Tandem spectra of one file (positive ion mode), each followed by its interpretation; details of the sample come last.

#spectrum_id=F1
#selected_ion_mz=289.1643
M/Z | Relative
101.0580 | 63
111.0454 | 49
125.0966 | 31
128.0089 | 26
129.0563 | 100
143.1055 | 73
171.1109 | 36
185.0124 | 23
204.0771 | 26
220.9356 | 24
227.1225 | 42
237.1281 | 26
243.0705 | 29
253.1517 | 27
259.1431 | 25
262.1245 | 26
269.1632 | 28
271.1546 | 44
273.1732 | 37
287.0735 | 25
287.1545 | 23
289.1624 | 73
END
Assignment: Ion formula C14H25O6+; adduct and structure open. A better scan would help confirm this. Much of the strong signal is not assigned to this ion. Elutes at 242 s.

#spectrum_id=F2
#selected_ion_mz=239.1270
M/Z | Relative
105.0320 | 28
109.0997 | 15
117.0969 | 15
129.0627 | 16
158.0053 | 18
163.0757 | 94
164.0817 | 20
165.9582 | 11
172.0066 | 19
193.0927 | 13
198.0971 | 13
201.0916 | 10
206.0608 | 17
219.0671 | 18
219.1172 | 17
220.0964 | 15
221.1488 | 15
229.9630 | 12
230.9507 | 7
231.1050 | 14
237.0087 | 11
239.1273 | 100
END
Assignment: Ion formula C13H19O4+; adduct and structure open. A better scan would help confirm this. Elutes at 252 s.

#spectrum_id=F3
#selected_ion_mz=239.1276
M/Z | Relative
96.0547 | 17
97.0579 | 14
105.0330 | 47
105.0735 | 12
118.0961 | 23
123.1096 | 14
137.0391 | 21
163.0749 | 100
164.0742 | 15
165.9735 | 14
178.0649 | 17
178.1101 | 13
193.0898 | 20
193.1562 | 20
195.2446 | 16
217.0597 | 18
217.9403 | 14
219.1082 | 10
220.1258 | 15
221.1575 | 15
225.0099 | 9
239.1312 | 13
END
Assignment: Ion formula C13H19O4+; adduct and structure open. A better scan would help confirm this. Much of the strong signal is not assigned to this ion. Elutes at 247 s.

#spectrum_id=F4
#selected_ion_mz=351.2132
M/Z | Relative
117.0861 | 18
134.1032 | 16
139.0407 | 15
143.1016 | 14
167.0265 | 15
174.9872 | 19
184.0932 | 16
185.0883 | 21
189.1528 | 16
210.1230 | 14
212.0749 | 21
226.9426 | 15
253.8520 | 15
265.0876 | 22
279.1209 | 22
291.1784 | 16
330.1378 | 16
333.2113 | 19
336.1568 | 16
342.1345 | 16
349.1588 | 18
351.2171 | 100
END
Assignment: Ion formula probably C18H32NaO5+. Another ion of the same compound would help confirm this. Much of the strong signal is not assigned to this ion. Elutes at 271 s.

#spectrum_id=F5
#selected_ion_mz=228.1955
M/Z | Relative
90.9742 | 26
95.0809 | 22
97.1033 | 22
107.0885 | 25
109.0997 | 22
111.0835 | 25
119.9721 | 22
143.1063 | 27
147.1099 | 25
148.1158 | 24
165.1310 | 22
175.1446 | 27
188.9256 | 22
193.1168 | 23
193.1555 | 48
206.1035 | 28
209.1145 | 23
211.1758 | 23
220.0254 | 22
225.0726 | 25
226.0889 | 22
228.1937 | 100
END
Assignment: Assigned ions: 143.1063 C8H15O2+, 109.0997 C8H13+. Ion formula probably C13H26NO2+. Much of the strong signal is not assigned to this ion. Elutes at 272 s.

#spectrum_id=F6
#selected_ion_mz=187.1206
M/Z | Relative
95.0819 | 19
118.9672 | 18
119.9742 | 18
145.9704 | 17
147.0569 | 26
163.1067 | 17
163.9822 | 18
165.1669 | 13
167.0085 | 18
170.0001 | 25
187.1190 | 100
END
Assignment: Ion formula C10H16N2Na+; adduct and structure open. Another ion of the same compound would help confirm this. Much of the strong signal is not assigned to this ion. Elutes at 265 s.

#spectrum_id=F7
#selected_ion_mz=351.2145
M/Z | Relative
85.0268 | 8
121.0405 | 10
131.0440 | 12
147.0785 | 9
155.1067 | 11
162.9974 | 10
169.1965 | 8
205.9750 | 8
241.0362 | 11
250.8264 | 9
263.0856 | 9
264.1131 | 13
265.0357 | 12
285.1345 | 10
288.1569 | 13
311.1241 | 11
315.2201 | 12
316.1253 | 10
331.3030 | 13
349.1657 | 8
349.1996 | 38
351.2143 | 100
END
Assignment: Ion formula probably C18H32NaO5+. Another ion of the same compound would help confirm this. Elutes at 269 s.

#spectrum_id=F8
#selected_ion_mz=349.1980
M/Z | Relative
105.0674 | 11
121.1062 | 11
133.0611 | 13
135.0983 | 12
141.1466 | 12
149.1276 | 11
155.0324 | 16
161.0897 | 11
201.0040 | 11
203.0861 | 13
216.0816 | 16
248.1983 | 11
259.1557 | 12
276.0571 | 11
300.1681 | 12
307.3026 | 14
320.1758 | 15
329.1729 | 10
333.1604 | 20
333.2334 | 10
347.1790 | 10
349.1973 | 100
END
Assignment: Ion formula probably C18H30NaO5+. Another ion of the same compound would help confirm this. Elutes at 243 s.

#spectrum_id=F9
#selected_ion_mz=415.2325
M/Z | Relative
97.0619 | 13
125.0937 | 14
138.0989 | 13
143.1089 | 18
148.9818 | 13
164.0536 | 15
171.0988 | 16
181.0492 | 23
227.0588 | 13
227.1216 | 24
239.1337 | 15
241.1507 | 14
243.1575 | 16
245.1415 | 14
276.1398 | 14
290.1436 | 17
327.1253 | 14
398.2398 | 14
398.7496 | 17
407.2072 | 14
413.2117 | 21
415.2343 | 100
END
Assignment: Ion formula probably C21H35O8+. Another ion of the same compound would help confirm this. Much of the strong signal is not assigned to this ion. Elutes at 264 s.

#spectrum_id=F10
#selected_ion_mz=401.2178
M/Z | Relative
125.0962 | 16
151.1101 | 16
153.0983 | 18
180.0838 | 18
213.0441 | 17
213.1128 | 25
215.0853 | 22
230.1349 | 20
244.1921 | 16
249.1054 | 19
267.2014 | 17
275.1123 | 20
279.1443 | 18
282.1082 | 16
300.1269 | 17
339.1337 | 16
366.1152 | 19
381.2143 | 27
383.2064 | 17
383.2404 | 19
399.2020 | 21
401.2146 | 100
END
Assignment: Ion formula probably C20H33O8+. Another ion of the same compound would help confirm this. Elutes at 250 s.

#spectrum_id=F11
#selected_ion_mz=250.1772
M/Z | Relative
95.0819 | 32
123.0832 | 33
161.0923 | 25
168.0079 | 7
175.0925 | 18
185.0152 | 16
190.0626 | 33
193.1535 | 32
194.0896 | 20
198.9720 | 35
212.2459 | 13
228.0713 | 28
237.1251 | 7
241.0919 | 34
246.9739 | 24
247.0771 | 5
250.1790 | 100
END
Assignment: Ion formula probably C15H24NO2+. A better scan would help confirm this. Much of the strong signal is not assigned to this ion. Elutes at 275 s.

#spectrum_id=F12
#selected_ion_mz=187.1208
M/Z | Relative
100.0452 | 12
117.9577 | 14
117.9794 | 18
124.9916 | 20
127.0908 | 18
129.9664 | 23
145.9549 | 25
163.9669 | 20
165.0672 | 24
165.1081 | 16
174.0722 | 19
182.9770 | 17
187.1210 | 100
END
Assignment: Ion formula probably C10H16N2Na+. Another ion of the same compound would help confirm this. Much of the strong signal is not assigned to this ion. Elutes at 266 s.

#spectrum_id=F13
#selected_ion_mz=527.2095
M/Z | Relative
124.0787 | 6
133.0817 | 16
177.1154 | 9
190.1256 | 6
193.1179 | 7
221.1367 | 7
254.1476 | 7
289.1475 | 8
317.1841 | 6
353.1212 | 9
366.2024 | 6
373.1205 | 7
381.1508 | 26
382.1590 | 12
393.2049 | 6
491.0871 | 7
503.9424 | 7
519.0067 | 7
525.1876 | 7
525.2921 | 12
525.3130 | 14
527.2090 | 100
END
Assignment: Ion formula C23H36NaO12+; adduct and structure open. Another ion of the same compound would help confirm this. Elutes at 244 s.

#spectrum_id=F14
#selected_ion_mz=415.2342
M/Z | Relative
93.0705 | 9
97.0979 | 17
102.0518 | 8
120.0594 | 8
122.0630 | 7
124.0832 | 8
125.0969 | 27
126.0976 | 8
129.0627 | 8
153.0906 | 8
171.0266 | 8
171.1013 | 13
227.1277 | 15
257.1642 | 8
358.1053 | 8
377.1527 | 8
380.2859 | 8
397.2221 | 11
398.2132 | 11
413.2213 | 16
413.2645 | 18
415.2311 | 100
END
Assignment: Ion formula probably C21H35O8+. Another ion of the same compound would help confirm this. Elutes at 265 s.

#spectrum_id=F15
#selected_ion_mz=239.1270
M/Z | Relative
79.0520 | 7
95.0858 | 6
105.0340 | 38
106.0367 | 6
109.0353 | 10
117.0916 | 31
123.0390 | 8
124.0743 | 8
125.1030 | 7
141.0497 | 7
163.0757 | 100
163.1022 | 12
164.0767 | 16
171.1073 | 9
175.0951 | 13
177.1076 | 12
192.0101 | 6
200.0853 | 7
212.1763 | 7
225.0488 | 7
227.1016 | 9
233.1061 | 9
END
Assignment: Fragment formulas: 163.0757 C10H11O2+, 105.0340 C7H5O+. C13H19O4+; most likely C13H18O4 as [M+H]+. No structure assigned. Class: Benzene and substituted derivatives. Elutes at 248 s.
Ranked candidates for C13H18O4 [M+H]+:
  1-(2-hydroxypropoxy)propan-2-yl benzoate, CC(O)COCC(C)OC(=O)c1ccccc1 0.38
  1-(1-hydroxypropan-2-yloxy)propan-2-yl benzoate, CC(CO)OCC(C)OC(=O)c1ccccc1 0.15
  2-(2-hydroxypropoxy)propyl benzoate, CC(O)COC(C)COC(=O)c1ccccc1 0.03
  not listed 0.44

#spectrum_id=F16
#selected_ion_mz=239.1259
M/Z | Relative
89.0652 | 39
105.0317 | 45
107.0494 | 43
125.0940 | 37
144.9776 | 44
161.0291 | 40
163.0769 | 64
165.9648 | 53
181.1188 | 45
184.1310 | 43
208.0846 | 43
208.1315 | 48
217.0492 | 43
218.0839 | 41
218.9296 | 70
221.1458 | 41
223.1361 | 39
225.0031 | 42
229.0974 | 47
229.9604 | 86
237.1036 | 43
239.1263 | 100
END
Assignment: Ion formula probably C11H20NaO4+. Another ion of the same compound would help confirm this. Much of the strong signal is not assigned to this ion. Elutes at 267 s.

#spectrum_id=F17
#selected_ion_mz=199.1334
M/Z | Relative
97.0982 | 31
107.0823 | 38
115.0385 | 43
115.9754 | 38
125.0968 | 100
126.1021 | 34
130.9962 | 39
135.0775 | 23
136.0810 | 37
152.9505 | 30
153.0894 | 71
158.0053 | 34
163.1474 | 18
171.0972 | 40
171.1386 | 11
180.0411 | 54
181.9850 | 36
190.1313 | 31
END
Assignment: Fragment formulas: 153.0894 C9H13O2+, 125.0968 C8H13O+, 115.0385 C5H7O3+. Ion formula probably C11H19O3+. Elutes at 264 s.

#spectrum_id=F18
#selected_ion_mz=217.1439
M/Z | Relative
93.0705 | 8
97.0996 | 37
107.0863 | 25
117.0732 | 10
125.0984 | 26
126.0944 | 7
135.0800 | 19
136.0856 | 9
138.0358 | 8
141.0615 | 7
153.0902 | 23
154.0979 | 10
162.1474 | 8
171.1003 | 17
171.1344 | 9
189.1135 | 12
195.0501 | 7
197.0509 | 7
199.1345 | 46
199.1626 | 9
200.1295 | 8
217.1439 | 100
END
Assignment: Peaks explained: 199.1345 C11H19O3+, 107.0863 C8H11+, 97.0996 C7H13+. C11H21O4+; most likely C11H20O4 as [M+H]+. No structure assigned. Elutes at 263 s.
Ranked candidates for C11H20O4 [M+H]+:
  azelaic acid monoethyl ester, CCOC(=O)CCCCCCCC(=O)O 0.48
  not listed 0.52

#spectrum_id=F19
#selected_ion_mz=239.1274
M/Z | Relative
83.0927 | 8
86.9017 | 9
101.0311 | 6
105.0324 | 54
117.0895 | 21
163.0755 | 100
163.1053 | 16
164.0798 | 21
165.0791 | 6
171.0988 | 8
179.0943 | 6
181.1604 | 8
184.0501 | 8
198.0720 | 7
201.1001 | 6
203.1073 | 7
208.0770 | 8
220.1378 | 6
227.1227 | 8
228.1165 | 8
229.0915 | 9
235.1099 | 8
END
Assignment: Fragment formulas: 163.0755 C10H11O2+, 117.0895 C6H13O2+, 105.0324 C7H5O+. C13H19O4+; most likely C13H18O4 as [M+H]+. No structure assigned. Elutes at 249 s.
Ranked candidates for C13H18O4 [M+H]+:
  1-(2-hydroxypropoxy)propan-2-yl benzoate, CC(O)COCC(C)OC(=O)c1ccccc1 0.38
  1-(1-hydroxypropan-2-yloxy)propan-2-yl benzoate, CC(CO)OCC(C)OC(=O)c1ccccc1 0.11
  not listed 0.51

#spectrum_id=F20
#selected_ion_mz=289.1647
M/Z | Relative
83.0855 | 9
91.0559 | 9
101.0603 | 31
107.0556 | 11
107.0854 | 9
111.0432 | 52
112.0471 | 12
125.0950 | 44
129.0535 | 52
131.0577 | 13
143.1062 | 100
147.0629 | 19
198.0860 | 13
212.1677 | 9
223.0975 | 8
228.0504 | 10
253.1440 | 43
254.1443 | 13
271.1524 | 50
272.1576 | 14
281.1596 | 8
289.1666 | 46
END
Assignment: Peaks explained: 143.1062 C8H15O2+, 129.0535 C6H9O3+. Ion formula probably C14H25O6+. Elutes at 241 s.

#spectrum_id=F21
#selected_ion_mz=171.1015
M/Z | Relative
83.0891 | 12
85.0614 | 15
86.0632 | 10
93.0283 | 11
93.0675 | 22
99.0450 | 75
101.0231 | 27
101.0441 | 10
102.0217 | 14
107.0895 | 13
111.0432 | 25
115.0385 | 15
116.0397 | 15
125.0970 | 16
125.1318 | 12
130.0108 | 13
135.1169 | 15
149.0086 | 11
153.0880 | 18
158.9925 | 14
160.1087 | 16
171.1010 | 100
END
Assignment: Fragment formulas: 101.0231 C4H5O3+, 99.0450 C5H7O2+. C9H15O3+; most likely C9H14O3 as [M+H]+. No structure assigned. Elutes at 251 s.

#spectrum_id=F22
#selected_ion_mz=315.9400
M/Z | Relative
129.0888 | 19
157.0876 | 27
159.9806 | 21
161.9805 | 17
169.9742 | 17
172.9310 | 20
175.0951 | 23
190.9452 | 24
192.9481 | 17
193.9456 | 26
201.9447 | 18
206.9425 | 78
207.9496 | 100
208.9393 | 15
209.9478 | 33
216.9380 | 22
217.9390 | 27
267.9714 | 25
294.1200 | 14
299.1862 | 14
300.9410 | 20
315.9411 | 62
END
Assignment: Reads as inorganic or metal-containing ion. A better scan would help confirm this. Elutes at 270 s.

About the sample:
Sample origin: Homo sapiens
Mass spectrometer: maXis
Time: 4 months after first collection (Time2)
Method: maXis Impact, ESI positive
Material: hand skin swab
Extract: ethanol-water (1:1)
Data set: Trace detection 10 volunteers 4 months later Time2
